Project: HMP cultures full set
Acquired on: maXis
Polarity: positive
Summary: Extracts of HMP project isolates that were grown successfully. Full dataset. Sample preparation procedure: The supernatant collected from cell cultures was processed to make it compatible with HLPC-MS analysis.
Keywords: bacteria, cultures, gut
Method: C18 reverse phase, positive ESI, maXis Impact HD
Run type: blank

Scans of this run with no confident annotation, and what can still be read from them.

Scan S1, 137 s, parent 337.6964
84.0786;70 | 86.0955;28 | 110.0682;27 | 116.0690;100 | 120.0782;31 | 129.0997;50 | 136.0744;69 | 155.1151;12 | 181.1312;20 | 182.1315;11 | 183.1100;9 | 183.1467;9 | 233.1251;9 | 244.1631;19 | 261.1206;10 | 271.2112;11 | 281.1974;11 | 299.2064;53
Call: Low-mass fragments fit 116.0690 C5H10NO2+, 86.0955 C5H12N+. Commonly read as 86.0955 (leucine or isoleucine immonium), though other structures fit.

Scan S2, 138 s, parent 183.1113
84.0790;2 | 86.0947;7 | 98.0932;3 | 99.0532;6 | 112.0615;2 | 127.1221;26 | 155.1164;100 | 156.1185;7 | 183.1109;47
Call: Neutral losses: CO to 155.1164. Assigned ions: 155.1164 C8H15N2O+, 127.1221 C7H15N2+, 86.0947 C5H12N+. C9H15N2O2+; most likely C9H14N2O2 as [M+H]+. No structure assigned.
Candidates for C9H14N2O2 [M+H]+, with the chance of each: Cyclo(dehydroala-Leu), C=C1NC(=O)C(CC(C)C)NC1=O, p=25%; Brevibactin B, CC=C1NC(=O)C(C(C)C)NC1=O, p=4%; not listed, p=71%

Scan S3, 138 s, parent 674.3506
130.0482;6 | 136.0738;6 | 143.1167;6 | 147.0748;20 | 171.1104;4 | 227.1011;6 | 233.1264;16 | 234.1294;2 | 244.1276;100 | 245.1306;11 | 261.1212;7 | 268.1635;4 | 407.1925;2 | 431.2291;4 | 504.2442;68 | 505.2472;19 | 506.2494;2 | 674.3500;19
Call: Assigned ions: 504.2442 C29H34N3O5+, 261.1212 C14H17N2O3+, 233.1264 C13H17N2O2+, 147.0748 C5H11N2O3+, 143.1167 C7H15N2O+, 130.0482 C5H8NO3+. Tentatively CC(N)C(=O)NC(C(=O)N1CCCC1C(=O)NC(Cc1ccc(O)cc1)C(=O)N1CCCC1C(=O)NC(CCC(N)=O)C(=O)O)C(C)C or a related isomer (C32H47N7O9, [M+H]+).
Candidates for C32H47N7O9 [M+H]+, with the chance of each: CC(N)C(=O)NC(C(=O)N1CCCC1C(=O)NC(Cc1ccc(O)cc1)C(=O)N1CCCC1C(=O)NC(CCC(N)=O)C(=O)O)C(C)C, p=51%; not listed, p=49%

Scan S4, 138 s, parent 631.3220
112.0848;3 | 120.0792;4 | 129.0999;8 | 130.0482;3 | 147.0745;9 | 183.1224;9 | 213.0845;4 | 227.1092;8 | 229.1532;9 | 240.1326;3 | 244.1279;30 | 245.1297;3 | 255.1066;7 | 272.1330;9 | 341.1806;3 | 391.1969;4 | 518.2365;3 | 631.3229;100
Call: Low-mass fragments fit 147.0745 C5H11N2O3+, 130.0482 C5H8NO3+.

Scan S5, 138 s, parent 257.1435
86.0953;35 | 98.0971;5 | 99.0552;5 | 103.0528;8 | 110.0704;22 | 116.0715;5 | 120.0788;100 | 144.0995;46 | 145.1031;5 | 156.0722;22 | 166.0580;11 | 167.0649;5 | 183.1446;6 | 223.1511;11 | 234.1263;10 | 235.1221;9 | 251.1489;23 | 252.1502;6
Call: Low-mass fragments fit 99.0552 C4H7N2O+, 86.0953 C5H12N+. Commonly read as 86.0953 (leucine or isoleucine immonium), though other structures fit.

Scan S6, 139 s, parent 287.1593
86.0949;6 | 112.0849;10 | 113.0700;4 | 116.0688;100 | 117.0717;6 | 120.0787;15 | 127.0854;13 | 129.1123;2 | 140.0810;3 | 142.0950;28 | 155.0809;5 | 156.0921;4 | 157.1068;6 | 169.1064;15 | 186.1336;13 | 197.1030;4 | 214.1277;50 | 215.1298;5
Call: Low-mass fragments fit 116.0688 C5H10NO2+, 86.0949 C5H12N+.

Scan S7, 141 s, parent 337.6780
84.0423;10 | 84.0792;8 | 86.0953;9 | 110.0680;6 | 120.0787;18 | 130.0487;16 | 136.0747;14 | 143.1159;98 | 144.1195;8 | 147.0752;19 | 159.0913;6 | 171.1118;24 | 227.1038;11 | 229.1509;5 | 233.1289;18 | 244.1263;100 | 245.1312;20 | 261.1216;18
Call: Low-mass fragments fit 136.0747 C8H10NO+, 130.0487 C5H8NO3+, 86.0953 C5H12N+, 84.0792 C5H10N+.

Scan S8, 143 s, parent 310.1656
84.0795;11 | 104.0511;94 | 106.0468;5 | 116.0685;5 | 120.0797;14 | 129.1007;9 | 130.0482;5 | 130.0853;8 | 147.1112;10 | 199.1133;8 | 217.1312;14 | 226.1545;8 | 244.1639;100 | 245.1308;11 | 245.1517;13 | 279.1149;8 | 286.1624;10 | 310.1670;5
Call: Low-mass fragments fit 116.0685 C5H10NO2+, 84.0795 C5H10N+.

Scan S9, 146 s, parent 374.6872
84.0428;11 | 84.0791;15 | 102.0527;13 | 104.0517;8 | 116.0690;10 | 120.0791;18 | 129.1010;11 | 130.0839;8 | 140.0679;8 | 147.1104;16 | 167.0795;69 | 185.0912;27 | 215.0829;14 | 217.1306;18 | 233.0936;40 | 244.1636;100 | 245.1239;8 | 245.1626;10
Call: Low-mass fragments fit 147.1104 C6H15N2O2+, 116.0690 C5H10NO2+, 84.0791 C5H10N+. Commonly read as 84.0791 (lysine or pipecolate immonium), though other structures fit.

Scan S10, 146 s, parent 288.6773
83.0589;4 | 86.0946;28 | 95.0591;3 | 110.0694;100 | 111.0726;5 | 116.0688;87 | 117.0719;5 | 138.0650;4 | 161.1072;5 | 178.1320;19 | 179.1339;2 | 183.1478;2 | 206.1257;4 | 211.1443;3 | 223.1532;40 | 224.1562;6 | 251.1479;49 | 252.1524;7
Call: Low-mass fragments fit 86.0946 C5H12N+. Commonly read as 86.0946 (leucine or isoleucine immonium), though other structures fit.

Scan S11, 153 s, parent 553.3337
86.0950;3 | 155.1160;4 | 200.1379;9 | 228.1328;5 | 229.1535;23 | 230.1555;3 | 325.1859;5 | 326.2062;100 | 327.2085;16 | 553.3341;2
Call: Main product ions: 229.1535 C11H21N2O3+, 228.1328 C10H18N3O3+, 200.1379 C9H18N3O2+. Tentatively CCC(C)C(NC(=O)C(N)CC(N)=O)C(=O)N1CCCC1C(=O)N1CCCC1C(=O)NC(CC(C)C)C(=O)O or a related isomer (C26H44N6O7, [M+H]+). Likely class: Polypeptides.
Candidates for C26H44N6O7 [M+H]+, with the chance of each: CCC(C)C(NC(=O)C(N)CC(N)=O)C(=O)N1CCCC1C(=O)N1CCCC1C(=O)NC(CC(C)C)C(=O)O, p=30%; CCC(C)C(NC(=O)C1CCCN1C(=O)C1CCCN1C(=O)C(NC(=O)C(N)CC(N)=O)C(C)CC)C(=O)O (in silico), p=10%; not listed, p=60%

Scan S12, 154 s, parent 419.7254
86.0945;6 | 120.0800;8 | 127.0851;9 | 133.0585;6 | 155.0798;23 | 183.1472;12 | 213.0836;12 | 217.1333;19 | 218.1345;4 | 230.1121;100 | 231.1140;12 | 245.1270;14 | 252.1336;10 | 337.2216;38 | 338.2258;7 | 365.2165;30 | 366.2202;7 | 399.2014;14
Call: Low-mass fragments fit 86.0945 C5H12N+.

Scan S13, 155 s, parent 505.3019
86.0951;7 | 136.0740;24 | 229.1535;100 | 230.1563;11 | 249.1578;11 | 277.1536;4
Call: Assigned ions: 249.1578 C14H21N2O2+, 229.1535 C11H21N2O3+, 136.0740 C8H10NO+, 86.0951 C5H12N+. Tentatively CCC(C)C(NC(=O)C1CCCN1C(=O)C(NC(=O)C(N)Cc1ccc(O)cc1)C(C)CC)C(=O)O or a related isomer (C26H40N4O6, [M+H]+). Likely class: Polypeptides.
Candidates for C26H40N4O6 [M+H]+, with the chance of each: CCC(C)C(NC(=O)C1CCCN1C(=O)C(NC(=O)C(N)Cc1ccc(O)cc1)C(C)CC)C(=O)O, p=38%; CCC(C)C(NC(=O)C1CCCN1C(=O)C(CC(C)C)NC(=O)C(N)Cc1ccc(O)cc1)C(=O)O (in silico), p=3%; CCC(C)C(NC(=O)C(N)Cc1ccc(O)cc1)C(=O)N1CCCC1C(=O)NC(CC(C)C)C(=O)O (in silico), p=3%; not listed, p=56%

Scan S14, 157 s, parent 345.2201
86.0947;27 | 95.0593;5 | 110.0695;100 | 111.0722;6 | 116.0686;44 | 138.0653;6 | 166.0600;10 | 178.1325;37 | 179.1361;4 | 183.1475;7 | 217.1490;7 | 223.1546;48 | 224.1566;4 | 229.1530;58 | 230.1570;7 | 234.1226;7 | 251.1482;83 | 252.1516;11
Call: Low-mass fragments fit 116.0686 C5H10NO2+, 110.0695 C5H8N3+, 86.0947 C5H12N+. Commonly read as 110.0695 (histidine immonium), 86.0947 (leucine or isoleucine immonium), though other structures fit.

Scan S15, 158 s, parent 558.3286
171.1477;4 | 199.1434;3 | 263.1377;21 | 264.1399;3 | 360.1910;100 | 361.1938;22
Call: [M+H]+ of C29H43N5O6; probably CC(C)C(N)C(=O)NC(C(=O)N1CCCC1C(=O)N1CCCC1C(=O)NC(Cc1ccccc1)C(=O)O)C(C)C or a near isomer. Likely class: Polypeptides.
Candidates for C29H43N5O6 [M+H]+, with the chance of each: CC(C)C(N)C(=O)NC(C(=O)N1CCCC1C(=O)N1CCCC1C(=O)NC(Cc1ccccc1)C(=O)O)C(C)C, p=78%; not listed, p=22%

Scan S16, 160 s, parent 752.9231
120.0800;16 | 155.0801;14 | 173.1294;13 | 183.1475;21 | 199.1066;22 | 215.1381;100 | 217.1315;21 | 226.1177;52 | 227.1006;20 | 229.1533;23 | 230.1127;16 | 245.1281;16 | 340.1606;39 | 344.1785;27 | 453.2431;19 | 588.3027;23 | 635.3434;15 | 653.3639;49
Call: Not annotated.

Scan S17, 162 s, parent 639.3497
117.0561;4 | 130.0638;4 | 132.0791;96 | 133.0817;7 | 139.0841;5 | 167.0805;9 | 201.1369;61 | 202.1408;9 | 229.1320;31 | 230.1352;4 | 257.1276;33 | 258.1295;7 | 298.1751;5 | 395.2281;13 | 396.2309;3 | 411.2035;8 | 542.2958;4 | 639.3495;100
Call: Low-mass fragments fit 132.0791 C9H10N+. Candidate ion formulas, none certain: C38H47N4O5+ (score 0.12, explains 92%).

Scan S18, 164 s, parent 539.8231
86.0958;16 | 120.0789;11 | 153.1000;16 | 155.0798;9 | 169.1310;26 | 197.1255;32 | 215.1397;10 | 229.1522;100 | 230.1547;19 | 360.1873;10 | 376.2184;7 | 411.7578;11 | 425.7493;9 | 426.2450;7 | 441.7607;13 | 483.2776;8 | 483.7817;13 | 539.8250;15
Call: Low-mass fragments fit 86.0958 C5H12N+. Commonly read as 86.0958 (leucine or isoleucine immonium), though other structures fit.

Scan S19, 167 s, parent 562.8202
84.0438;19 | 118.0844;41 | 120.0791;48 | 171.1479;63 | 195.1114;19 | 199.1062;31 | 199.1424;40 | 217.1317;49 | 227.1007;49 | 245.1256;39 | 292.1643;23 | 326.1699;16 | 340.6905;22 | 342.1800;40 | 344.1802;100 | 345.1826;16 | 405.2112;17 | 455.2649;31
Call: Low-mass fragments fit 118.0844 C5H12NO2+, 84.0438 C4H6NO+. Commonly read as 84.0438 (glutamate or glutamine fragment), though other structures fit.

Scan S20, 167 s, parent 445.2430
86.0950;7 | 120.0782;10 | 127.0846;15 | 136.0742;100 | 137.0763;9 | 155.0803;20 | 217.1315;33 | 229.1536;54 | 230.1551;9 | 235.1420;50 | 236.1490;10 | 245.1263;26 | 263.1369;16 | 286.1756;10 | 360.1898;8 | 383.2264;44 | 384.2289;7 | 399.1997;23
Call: Neutral losses: C2H6O to 399.1997. Low-mass fragments fit 86.0950 C5H12N+.

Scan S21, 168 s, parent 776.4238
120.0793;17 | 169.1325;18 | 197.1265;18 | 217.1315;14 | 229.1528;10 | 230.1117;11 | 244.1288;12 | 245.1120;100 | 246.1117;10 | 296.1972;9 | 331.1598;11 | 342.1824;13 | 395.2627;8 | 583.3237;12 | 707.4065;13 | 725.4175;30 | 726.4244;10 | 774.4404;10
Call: Low-mass fragments fit 169.1325 C9H17N2O+.

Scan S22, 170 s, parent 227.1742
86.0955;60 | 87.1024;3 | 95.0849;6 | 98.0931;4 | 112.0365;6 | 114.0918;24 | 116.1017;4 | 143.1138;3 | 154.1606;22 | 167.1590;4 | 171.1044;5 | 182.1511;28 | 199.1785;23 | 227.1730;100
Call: Neutral losses: CO to 199.1785, CH3NO to 182.1511. C12H23N2O2+; most likely C12H22N2O2 as [M+H]+. No structure assigned. Likely class: Carboxylic acids and derivatives. A better scan would help confirm this.
Candidates for C12H22N2O2 [M+H]+, with the chance of each: Cyclo(L-leucyl-leucyl), CC(C)CC1NC(=O)C(CC(C)C)NC1=O, p=30%; Cyclo-(Leu-Ile), CCC(C)C1N=C(O)C(CC(C)C)N=C1O, p=9%; cyclo(L-isoleucyl-isoleucyl), CCC(C)C1NC(=O)C(C(C)CC)NC1=O, p=5%; not listed, p=56%

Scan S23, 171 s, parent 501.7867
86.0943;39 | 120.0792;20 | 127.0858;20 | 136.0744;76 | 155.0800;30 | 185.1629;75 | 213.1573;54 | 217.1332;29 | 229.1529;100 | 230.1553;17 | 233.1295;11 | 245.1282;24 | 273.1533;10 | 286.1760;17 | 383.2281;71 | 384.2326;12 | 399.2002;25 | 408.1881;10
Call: Low-mass fragments fit 127.0858 C6H11N2O+.

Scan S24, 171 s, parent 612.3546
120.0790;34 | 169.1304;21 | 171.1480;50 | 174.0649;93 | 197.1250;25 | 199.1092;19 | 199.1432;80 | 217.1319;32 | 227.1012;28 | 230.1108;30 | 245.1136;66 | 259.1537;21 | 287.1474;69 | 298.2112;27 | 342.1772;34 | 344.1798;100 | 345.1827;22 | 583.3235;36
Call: Low-mass fragments fit 171.1480 C9H19N2O+.

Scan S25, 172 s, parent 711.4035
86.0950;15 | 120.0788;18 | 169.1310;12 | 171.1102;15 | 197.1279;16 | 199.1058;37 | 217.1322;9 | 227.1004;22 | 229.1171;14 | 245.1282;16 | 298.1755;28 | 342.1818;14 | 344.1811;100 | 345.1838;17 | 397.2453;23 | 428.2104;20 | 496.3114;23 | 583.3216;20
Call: Low-mass fragments fit 86.0950 C5H12N+.
